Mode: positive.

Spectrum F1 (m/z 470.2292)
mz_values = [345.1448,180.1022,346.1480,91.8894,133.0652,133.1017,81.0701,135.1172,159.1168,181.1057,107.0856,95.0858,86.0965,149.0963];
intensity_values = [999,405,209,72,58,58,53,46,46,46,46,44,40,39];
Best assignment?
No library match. Ranked ion formulas (unconfirmed): C25H32N3O6+ (score 0.38, explains 81%). Low-mass fragments fit 133.1017 C10H13+, 81.0701 C6H9+. Elutes at 212 s.

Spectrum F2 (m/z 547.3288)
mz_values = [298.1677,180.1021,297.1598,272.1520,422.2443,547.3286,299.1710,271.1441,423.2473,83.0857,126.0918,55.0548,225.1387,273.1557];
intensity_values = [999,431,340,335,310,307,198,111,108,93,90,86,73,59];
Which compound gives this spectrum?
Best ion formula, uncertain: C32H43N4O4+. A better scan would help confirm this. Elutes at 212 s.

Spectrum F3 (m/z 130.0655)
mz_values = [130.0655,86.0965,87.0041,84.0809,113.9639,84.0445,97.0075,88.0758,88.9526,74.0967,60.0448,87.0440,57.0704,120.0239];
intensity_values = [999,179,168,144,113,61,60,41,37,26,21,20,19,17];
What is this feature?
Ion formula C9H8N+; adduct and structure open. May be an in-source fragment. Elutes at 212 s.

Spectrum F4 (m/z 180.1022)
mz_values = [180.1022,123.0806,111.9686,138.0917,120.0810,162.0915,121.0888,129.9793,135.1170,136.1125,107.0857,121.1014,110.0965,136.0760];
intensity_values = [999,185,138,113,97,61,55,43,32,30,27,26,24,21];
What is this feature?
Ion formula C10H14NO2+; adduct and structure open. A better scan would help confirm this. Elutes at 214 s.
Candidates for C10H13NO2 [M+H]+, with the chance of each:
- XMC, CNC(=O)Oc1cc(C)cc(C)c1, p=0.30
- (2,6-dimethylphenyl) 2-aminoacetate, Cc1cccc(C)c1OC(=O)CN, p=0.09
- Xylylcarb, CNC(=O)Oc1ccc(C)c(C)c1, p=0.05
- other, p=0.56

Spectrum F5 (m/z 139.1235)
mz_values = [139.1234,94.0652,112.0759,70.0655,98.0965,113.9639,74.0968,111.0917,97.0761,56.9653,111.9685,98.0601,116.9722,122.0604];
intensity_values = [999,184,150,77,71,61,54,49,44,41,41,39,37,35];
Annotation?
Best ion formula, uncertain: C8H15N2+. The call may need more than this one scan. Elutes at 214 s.

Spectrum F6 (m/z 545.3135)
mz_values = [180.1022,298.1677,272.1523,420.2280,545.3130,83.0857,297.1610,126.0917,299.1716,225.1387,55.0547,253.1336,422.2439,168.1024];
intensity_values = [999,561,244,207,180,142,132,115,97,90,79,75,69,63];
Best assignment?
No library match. Formula: undetermined. Low-mass fragments fit 168.1024 C9H14NO2+, 126.0917 C7H12NO+, 83.0857 C6H11+, 55.0547 C4H7+. Elutes at 214 s.

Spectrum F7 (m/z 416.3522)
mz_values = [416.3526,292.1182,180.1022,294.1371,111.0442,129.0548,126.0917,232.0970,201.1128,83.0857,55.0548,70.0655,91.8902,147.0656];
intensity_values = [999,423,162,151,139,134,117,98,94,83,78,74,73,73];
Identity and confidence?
Best ion formula, uncertain: C27H46NO2+. A better scan would help confirm this. Elutes at 214 s.

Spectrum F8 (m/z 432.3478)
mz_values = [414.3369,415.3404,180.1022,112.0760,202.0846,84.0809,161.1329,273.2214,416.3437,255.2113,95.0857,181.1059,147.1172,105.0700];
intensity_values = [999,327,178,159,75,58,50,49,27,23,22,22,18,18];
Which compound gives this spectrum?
Assigned ions: 414.3369 C27H44NO2+, 180.1022 C10H14NO2+. [M+H]+ of C27H45NO3; a weak lead is CC1CNC2C(C)C3C(CC4C5CCC6CC(O)CCC6(C)C5CCC43C)OC2(O)C1 or something close to it. Likely class: Steroids and steroid derivatives. Elutes at 215 s.
Candidates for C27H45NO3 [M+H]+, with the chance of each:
- CC1CNC2C(C)C3C(CC4C5CCC6CC(O)CCC6(C)C5CCC43C)OC2(O)C1, p=0.35
- CC1CNC2(CC1O)OC1CC3C4CCC5CC(O)CCC5(C)C4CCC3(C)C1C2C, p=0.06
- Peimine, CC1CCC2N(C1)CC1C3CC4C(CC(O)C5CC(O)CCC54C)C3CCC1C2(C)O, p=0.03
- other, p=0.56

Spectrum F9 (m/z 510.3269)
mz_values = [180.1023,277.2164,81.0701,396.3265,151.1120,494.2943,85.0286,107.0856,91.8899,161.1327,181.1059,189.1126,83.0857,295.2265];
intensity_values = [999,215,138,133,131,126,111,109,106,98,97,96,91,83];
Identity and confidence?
Ion formula C24H48NO10+; adduct and structure open. A better scan would help confirm this. Elutes at 215 s.

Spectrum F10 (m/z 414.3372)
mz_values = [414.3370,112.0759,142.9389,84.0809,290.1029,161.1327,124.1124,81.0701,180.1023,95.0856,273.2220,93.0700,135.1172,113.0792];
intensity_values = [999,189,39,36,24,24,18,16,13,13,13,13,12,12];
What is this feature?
Ion C27H44NO2+, likely [M+H]+ of C27H43NO2; structure open. Elutes at 216 s.
Candidates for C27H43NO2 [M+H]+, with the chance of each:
- CC1C=CC2(NC1)OC1CC3C4CCC5CC(O)CCC5(C)C4CCC3(C)C1C2C (in silico), p=0.11
- CC1CNC2=C(C1)OC1CC3C4CCC5CC(O)CCC5(C)C4CCC3(C)C1C2C, p=0.06
- CC1CN=C(C(C)C2CCC3C4CCC5CC(O)CCC5(C)C4CCC23C)C(=O)C1, p=0.05
- other, p=0.78

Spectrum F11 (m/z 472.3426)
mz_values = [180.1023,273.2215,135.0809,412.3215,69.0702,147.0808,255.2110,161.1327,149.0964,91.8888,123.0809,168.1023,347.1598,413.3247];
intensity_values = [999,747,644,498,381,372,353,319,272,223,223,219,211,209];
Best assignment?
Best ion formula, uncertain: C29H46NO4+. This ion alone may not settle the call. Elutes at 217 s.

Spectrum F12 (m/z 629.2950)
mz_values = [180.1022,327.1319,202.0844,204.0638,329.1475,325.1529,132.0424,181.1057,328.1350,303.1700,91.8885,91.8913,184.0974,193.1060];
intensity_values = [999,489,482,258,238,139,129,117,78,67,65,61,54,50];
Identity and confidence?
Best ion formula, uncertain: C33H42N4NaO7+. Elutes at 217 s.

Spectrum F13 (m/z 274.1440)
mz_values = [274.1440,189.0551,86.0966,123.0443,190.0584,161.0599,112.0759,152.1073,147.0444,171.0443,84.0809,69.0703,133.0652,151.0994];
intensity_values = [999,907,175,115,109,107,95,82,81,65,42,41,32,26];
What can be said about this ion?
[M+H]+ of C16H19NO3; best candidate, uncertain: O=C(C=CC=Cc1ccc(O)c(O)c1)N1CCCCC1. Elutes at 218 s.
Candidates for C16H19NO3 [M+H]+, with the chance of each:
- O=C(C=CC=Cc1ccc(O)c(O)c1)N1CCCCC1, p=0.66
- other, p=0.34

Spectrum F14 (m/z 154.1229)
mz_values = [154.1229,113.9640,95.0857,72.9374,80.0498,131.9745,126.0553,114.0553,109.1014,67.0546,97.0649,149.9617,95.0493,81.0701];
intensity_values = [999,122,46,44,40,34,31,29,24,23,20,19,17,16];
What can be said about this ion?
Best ion formula, uncertain: C9H16NO+. Elutes at 218 s.

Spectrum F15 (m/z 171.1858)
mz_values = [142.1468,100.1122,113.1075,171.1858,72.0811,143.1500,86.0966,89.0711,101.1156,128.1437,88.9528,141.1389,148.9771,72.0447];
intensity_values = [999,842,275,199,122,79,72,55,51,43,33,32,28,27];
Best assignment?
Ion C10H23N2+, likely [M+H]+ of C10H22N2; structure open. Elutes at 219 s.
Candidates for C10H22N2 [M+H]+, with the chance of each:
- N,N,N',N'-tetraethylethene-1,2-diamine, CCN(C=CN(CC)CC)CC, p=0.17
- other, p=0.83

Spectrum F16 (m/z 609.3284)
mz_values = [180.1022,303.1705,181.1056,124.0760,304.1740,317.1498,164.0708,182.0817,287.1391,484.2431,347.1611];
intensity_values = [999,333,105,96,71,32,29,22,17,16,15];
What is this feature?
Best ion formula, uncertain: C33H45N4O7+. Likely class: Tetrapyrroles and derivatives. Elutes at 219 s.

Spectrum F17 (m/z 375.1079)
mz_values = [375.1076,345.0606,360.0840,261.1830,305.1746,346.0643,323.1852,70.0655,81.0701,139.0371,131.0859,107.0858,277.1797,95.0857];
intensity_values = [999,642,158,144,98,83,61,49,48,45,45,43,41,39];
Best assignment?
Ion C19H19O8+, likely [M+H]+ of C19H18O8; structure open. Elutes at 219 s.
Candidates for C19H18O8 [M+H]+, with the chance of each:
- skullcapflavone II, COc1cccc(O)c1-c1cc(=O)c2c(O)c(OC)c(OC)c(OC)c2o1, p=0.08
- Ternatin, COc1cc(-c2oc3c(OC)c(OC)cc(O)c3c(=O)c2OC)ccc1O, p=0.08
- other, p=0.84

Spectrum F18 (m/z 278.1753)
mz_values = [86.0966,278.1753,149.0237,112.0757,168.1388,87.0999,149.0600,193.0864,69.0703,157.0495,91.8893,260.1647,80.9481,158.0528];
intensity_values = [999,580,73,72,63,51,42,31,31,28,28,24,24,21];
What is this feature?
Fragment formulas: 168.1388 C10H18NO+, 149.0600 C9H9O2+, 149.0237 C8H5O3+, 112.0757 C6H10NO+, 86.0966 C5H12N+. [M+H]+ of C16H23NO3, probably O=C(CCCCc1ccc(O)c(O)c1)N1CCCCC1. Elutes at 220 s.
Candidates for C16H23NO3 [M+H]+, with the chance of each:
- O=C(CCCCc1ccc(O)c(O)c1)N1CCCCC1, p=0.78
- other, p=0.22

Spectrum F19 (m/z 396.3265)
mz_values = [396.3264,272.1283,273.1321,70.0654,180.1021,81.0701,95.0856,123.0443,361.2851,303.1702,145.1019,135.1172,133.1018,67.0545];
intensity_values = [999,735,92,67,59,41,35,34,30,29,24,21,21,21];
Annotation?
Ion formula C27H42NO+; adduct and structure open. This ion alone may not settle the call. Elutes at 220 s.

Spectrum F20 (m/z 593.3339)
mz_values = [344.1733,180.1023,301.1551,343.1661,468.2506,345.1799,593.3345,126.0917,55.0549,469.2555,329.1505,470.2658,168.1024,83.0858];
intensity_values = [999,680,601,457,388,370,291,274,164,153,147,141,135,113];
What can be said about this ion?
Assigned ions: 343.1661 C19H23N2O4+, 301.1551 C17H21N2O3+, 180.1023 C10H14NO2+. Ion C33H45N4O6+, likely [M+H]+ of C33H44N4O6; structure open. Elutes at 220 s.
Candidates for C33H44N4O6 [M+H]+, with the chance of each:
- CCC1=C(C)C(Cc2[nH]c(C=C3N=C(CC4NC(=O)C(C)C4CC)C(C)=C3CCC(=O)O)c(CCC(=O)O)c2C)NC1=O (in silico), p=0.16
- other, p=0.84

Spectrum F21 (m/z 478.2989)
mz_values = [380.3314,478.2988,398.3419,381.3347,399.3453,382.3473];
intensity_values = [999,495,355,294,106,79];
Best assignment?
Best ion formula, uncertain: C27H44NO4S+. Elutes at 221 s.

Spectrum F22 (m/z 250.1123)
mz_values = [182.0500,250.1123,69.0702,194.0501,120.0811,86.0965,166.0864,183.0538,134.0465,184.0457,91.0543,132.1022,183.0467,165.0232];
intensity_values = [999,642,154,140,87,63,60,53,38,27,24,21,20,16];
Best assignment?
Main product ions: 194.0501 C7H8N5S+, 182.0500 C6H8N5S+, 120.0811 C8H10N+, 69.0702 C5H9+. [M+H]+ of C11H15N5S; best candidate, uncertain: N-(3-methylbut-2-enyl)-2-methylsulfanyl-7H-purin-6-amine, CSc1nc(NCC=C(C)C)c2[nH]cnc2n1. Elutes at 223 s.
Candidates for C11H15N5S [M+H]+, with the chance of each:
- N-(3-methylbut-2-enyl)-2-methylsulfanyl-7H-purin-6-amine, CSc1nc(NCC=C(C)C)c2[nH]cnc2n1, p=0.60
- other, p=0.40

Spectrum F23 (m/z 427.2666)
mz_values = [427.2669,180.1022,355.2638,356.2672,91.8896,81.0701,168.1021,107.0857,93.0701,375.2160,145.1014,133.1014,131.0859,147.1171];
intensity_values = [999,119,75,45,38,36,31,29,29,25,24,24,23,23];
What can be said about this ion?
Ion formula C21H40NaO7+; adduct and structure open. This ion alone may not settle the call. Elutes at 224 s.

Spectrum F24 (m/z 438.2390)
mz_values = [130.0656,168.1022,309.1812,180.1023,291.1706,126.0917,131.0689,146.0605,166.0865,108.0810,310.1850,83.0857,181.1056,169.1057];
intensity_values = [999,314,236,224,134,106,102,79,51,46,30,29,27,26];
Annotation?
Ion C25H32N3O4+, likely [M+H]+ of C25H31N3O4; structure open. Elutes at 224 s.

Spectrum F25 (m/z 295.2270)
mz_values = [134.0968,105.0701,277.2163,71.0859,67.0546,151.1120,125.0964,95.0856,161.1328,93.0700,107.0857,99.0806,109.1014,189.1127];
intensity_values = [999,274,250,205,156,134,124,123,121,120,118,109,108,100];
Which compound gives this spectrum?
Main product ions: 277.2163 C18H29O2+, 105.0701 C8H9+, 71.0859 C5H11+. Ion formula C18H31O3+; adduct and structure open. Elutes at 226 s.

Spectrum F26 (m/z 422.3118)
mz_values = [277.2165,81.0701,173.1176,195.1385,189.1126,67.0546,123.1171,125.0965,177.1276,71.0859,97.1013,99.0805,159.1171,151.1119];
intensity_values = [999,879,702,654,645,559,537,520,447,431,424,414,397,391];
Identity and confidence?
Probably MG 18:1;O3, C21H40O7, as [M+NH4]+. Elutes at 226 s.

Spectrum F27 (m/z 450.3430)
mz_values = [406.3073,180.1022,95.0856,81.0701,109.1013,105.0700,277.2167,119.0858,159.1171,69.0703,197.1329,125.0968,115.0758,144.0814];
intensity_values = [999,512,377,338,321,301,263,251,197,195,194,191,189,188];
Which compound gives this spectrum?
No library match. Formula: undetermined. Low-mass fragments fit 119.0858 C9H11+, 109.1013 C8H13+, 105.0700 C8H9+, 95.0856 C7H11+, 81.0701 C6H9+. Elutes at 227 s.

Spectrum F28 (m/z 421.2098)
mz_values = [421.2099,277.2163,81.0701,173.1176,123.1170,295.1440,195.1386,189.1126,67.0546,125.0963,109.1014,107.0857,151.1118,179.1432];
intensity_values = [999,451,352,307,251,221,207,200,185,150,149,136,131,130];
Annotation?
Ion C23H30N2NaO4+, likely [M+Na]+ of C23H30N2O4; structure open. This ion alone may not settle the call. Elutes at 227 s.

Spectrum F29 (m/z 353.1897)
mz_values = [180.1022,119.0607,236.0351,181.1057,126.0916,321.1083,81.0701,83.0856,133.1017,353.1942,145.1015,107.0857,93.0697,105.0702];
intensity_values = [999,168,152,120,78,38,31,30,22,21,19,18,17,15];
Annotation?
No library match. Ranked ion formulas (unconfirmed): C18H29N2O3S+ (score 0.37, explains 77%). Low-mass fragments fit 126.0916 C7H12NO+, 119.0607 C7H7N2+. Elutes at 228 s.

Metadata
Source: Homo sapiens
Instrument: Q Exactive
Study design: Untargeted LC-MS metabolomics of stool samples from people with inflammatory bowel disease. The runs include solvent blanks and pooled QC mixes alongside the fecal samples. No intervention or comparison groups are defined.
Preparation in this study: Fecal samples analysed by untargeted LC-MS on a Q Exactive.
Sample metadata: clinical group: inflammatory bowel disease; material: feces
Title: IBD Stool Samples Metabolomics
Keywords: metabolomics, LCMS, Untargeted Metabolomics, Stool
